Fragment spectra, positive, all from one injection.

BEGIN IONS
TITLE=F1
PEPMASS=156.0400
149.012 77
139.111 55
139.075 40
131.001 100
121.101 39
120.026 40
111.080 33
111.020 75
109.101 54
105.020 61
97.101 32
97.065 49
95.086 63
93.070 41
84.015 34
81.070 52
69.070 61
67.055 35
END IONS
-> Unassigned. Eluted at 1.6 min.

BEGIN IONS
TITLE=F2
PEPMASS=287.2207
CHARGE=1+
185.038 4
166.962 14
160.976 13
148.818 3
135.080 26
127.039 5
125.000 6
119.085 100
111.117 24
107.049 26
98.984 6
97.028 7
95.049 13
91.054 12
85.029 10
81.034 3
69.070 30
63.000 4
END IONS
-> Likely 2,2,4-Trimethyl-1,3-pentadienol diisobutyrate, CC(C)C(=O)OCC(C)(C)C(OC(=O)C(C)C)C(C)C (C16H30O4, [M+H]+). (p = 0.79). Eluted at 1.6 min.
Chance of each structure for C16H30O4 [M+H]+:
- 0.79 2,2,4-Trimethyl-1,3-pentadienol diisobutyrate, CC(C)C(=O)OCC(C)(C)C(OC(=O)C(C)C)C(C)C
- 0.21 other
Assigned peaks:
- 135.080 C9H11O+
- 127.039 C6H7O3+
- 119.085 C9H11+
- 111.117 C8H15+
- 107.049 C7H7O+
- 97.028 C5H5O2+
- 95.049 C6H7O+
- 91.054 C7H7+
- 85.029 C4H5O2+
- 69.070 C5H9+

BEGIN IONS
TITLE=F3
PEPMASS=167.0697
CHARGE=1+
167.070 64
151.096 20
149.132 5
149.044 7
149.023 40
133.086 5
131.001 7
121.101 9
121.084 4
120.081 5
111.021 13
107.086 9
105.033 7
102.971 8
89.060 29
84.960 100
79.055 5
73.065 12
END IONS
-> C9H11O3+; most likely C9H10O3 as [M+H]+. No structure assigned. Much of the strong signal is not assigned to this ion. Eluted at 1.6 min.

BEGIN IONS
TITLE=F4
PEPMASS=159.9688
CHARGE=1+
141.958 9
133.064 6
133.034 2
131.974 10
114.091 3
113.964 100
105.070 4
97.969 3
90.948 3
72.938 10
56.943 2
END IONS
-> Likely inorganic or metal-containing ion. (p = 0.80). Eluted at 1.6 min.

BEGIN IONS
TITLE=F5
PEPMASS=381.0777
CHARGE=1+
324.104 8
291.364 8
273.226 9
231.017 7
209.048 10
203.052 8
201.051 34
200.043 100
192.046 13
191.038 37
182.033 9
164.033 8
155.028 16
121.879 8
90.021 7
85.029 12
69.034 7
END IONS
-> Fragments with one fitting formula: 85.029 C4H5O2+, 69.034 C4H5O+. Ranked ion formulas (unconfirmed): C13H21N2O7S2+ (82% of fragment height). Eluted at 1.5 min.

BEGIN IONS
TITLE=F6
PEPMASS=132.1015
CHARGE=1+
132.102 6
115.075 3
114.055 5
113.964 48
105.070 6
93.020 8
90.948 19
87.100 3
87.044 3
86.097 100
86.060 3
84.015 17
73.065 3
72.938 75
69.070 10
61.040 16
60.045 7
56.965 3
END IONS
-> C6H14NO2+; most likely C6H13NO2 as [M+H]+. No structure assigned. Much of the strong signal is not assigned to this ion. Eluted at 1.6 min.

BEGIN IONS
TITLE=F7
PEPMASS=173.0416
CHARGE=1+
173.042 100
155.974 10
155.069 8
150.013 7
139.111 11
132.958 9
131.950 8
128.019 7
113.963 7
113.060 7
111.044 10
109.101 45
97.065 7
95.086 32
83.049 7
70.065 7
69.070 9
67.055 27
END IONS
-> Unknown. Eluted at 1.5 min.

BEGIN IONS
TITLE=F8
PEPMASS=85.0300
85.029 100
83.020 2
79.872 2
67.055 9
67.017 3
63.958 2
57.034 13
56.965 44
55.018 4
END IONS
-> Fragments with one fitting formula: 57.034 C3H5O+, 55.018 C3H3O+. Eluted at 1.6 min.

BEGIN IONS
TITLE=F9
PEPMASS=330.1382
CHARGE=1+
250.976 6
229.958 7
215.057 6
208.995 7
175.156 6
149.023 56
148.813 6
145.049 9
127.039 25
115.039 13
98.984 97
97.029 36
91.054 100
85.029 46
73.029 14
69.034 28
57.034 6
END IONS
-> Ion formula probably C11H24NO10+. (p = 0.77). Eluted at 1.6 min.
Chance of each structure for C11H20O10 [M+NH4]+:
- 0.12 Vicianose, OC1COC(OCC2OC(O)C(O)C(O)C2O)C(O)C1O
- 0.06 beta-Gal-(1->3)-Ara, OCC1OC(OC2C(O)COC(O)C2O)C(O)C(O)C1O
- 0.05 2-O-b-Galactopyranosyl-xylose, OCC1OC(OC2C(O)OCC(O)C2O)C(O)C(O)C1O
- 0.05 sambubiose, OCC1OC(O)C(OC2OCC(O)C(O)C2O)C(O)C1O
- 0.04 Galactose-beta-1,4-xylose, OCC1OC(OC2COC(O)C(O)C2O)C(O)C(O)C1O
- 0.68 other
Assigned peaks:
- 149.023 C8H5O3+
- 145.049 C6H9O4+
- 127.039 C6H7O3+
- 115.039 C5H7O3+
- 97.029 C5H5O2+
- 91.054 C7H7+
- 85.029 C4H5O2+
- 73.029 C3H5O2+
- 69.034 C4H5O+
- 57.034 C3H5O+

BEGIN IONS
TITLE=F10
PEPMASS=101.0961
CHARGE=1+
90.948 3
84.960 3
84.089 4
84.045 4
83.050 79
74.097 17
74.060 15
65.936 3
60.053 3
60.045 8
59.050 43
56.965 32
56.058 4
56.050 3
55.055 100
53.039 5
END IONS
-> Ion formula probably C6H13O+. This spectrum alone may not be enough to confirm it. (p = 0.81). Eluted at 1.5 min.
Chance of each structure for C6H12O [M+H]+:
- 0.20 3-Hexen-1-ol, CCC=CCCO
- 0.05 1-hexen-3-ol, C=CC(O)CCC
- 0.05 Methyl isobutyl ketone, CC(=O)CC(C)C
- 0.04 3-Methyl-1-penten-3-ol, C=CC(C)(O)CC
- 0.66 other
Assigned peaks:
- 59.050 C3H7O+ (loss of C3H6)
- 55.055 C4H7+ (loss of C2H6O)
- 53.039 C4H5+ (loss of C2H8O)

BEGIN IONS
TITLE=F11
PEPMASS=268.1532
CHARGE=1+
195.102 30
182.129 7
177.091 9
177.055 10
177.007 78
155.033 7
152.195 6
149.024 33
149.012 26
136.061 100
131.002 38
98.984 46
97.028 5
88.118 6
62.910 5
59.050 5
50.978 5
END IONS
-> Ion formula probably C14H22NO4+. This scan alone may not settle the call. Much of the strong signal is not assigned to this ion. Eluted at 1.6 min.

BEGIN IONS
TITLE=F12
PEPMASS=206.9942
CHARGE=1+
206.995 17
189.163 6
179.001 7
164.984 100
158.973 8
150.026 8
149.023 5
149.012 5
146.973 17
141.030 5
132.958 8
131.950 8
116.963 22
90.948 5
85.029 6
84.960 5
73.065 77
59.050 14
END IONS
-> Likely inorganic or metal-containing ion. (p = 0.80). Eluted at 1.5 min.

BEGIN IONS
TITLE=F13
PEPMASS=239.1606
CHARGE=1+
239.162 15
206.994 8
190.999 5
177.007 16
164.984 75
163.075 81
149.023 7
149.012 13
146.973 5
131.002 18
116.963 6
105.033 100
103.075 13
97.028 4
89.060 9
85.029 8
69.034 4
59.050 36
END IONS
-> Ion formula probably C12H24NaO3+. This spectrum alone may not be enough to confirm it. Much of the strong signal is not assigned to this ion. Eluted at 1.6 min.

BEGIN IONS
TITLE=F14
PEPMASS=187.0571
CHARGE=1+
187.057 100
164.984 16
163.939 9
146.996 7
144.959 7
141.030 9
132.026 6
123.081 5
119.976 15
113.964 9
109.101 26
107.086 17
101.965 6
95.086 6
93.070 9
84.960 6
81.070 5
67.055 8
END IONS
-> Ion formula C6H12NaO5+; adduct and structure open. Another ion of the same compound would help confirm this. Eluted at 1.5 min.

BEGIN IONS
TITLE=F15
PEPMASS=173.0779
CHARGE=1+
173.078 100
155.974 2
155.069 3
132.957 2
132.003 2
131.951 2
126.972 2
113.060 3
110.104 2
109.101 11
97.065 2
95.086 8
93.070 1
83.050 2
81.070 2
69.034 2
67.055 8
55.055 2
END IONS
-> Ion formula probably C6H14NaO4+. This scan alone may not settle the call. Eluted at 1.6 min.

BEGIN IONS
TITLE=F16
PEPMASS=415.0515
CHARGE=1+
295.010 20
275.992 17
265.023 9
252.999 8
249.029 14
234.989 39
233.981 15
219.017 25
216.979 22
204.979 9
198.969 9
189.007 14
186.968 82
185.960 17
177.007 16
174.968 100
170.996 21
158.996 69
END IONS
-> Likely iron adduct ion: FeC10H21N3O11+. (p = 0.75). Eluted at 1.5 min.

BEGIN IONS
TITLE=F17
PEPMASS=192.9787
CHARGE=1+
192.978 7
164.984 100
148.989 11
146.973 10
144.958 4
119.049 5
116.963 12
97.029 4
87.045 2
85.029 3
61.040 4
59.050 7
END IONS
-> Likely inorganic or metal-containing ion. (p = 0.80). Eluted at 1.5 min.

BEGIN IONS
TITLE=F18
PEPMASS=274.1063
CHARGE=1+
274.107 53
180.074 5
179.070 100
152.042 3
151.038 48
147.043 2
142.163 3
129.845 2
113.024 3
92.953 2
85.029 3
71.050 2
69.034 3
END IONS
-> Ion formula probably C15H16NO4+. This scan alone may not settle the call. (p = 0.69). Eluted at 1.6 min.
Assigned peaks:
- 274.107 C15H16NO4+ (precursor)
- 179.070 C10H11O3+ (loss of C5H5NO)
- 151.038 C8H7O3+

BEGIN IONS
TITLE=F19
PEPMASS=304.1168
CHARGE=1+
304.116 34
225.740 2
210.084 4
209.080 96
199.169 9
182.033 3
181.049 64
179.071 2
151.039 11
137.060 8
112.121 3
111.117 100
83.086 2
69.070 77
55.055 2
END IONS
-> Likely metal adduct ion. (p = 0.55). Eluted at 1.6 min.

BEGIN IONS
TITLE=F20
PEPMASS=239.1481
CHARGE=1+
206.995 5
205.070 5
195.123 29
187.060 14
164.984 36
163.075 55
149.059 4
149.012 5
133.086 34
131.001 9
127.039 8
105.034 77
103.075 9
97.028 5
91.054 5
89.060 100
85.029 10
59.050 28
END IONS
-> [M+H]+ of C10H22O6; best candidate, uncertain: pentaethylene glycol, OCCOCCOCCOCCOCCO. (p = 0.51). Eluted at 1.6 min.
Chance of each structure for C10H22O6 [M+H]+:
- 0.51 pentaethylene glycol, OCCOCCOCCOCCOCCO
- 0.49 other
Assigned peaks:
- 195.123 C8H19O5+ (loss of C2H4O)
- 133.086 C6H13O3+
- 127.039 C6H7O3+
- 105.034 C7H5O+
- 103.075 C5H11O2+
- 97.028 C5H5O2+
- 91.054 C7H7+
- 89.060 C4H9O2+
- 85.029 C4H5O2+
- 59.050 C3H7O+

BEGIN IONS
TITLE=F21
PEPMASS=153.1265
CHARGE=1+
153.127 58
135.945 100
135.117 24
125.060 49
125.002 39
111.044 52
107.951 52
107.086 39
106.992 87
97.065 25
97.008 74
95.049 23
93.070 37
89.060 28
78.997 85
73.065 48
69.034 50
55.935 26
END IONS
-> C10H17O+; most likely C10H16O as [M+H]+. No structure assigned. Much of the strong signal is not assigned to this ion. Eluted at 1.5 min.

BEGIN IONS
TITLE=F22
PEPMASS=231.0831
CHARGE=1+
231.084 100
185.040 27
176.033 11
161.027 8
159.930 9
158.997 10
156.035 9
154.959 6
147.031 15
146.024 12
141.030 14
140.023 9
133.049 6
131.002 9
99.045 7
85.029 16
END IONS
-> Ion formula C8H16NaO6+; adduct and structure open. This scan alone may not settle the call. Eluted at 1.6 min.

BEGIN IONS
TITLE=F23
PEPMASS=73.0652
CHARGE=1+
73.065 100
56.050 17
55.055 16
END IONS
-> C4H9O+; most likely C4H8O as [M+H]+. No structure assigned. Eluted at 1.6 min.

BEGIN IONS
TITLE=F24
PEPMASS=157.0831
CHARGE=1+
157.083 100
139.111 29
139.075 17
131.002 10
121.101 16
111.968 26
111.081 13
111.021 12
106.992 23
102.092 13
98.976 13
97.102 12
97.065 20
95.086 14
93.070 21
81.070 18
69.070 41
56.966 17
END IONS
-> Ion formula probably C6H14NaO3+. Eluted at 1.5 min.

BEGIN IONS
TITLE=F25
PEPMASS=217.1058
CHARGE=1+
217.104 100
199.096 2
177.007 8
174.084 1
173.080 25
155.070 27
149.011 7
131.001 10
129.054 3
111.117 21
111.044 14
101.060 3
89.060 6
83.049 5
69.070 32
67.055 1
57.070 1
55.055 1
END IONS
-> Ranked ion formulas (unconfirmed): C10H17O5+ (81% of fragment height); C9H14N4NaO+ (53% of fragment height). Top candidate: [M+H]+ of C10H16O5. Under C10H17O5+: fragment formulas: 199.096 C10H15O4+, 173.080 C8H13O4+, 155.070 C8H11O3+, 129.054 C6H9O3+, 111.117 C8H15+, 111.044 C6H7O2+, 101.060 C5H9O2+, 89.060 C4H9O2+, 83.049 C5H7O+, 69.070 C5H9+, 57.070 C4H9+, 55.055 C4H7+. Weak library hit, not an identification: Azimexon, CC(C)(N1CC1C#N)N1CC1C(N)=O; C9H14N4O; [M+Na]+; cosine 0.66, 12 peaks. Eluted at 1.6 min.

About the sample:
Listed for the study as a whole: Bacteria, Fungi
MS platform: Q Exactive Plus
Study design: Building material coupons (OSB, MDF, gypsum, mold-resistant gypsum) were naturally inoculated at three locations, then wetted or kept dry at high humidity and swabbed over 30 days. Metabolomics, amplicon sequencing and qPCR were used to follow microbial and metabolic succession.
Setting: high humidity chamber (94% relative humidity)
Material: building material coupon swab
Title: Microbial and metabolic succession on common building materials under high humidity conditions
Keywords: metabolomics, built environment
